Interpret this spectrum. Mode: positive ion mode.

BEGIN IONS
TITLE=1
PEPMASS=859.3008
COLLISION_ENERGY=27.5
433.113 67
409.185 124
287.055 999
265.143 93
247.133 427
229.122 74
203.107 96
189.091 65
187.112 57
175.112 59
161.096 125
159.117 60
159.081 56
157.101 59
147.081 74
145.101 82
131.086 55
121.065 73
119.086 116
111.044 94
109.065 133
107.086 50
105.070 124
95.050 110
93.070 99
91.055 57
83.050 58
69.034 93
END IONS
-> Low-mass fragments fit 159.117 C12H15+, 157.101 C12H13+, 145.101 C11H13+, 131.086 C10H11+, 121.065 C8H9O+, 119.086 C9H11+, 111.044 C6H7O2+, 109.065 C7H9O+, 105.070 C8H9+, 95.050 C6H7O+, 93.070 C7H9+, 91.055 C7H7+. Formula: undetermined. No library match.

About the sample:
Source given for the study: Indigofera bungeana
Mass spectrometer: Q Exactive
Title: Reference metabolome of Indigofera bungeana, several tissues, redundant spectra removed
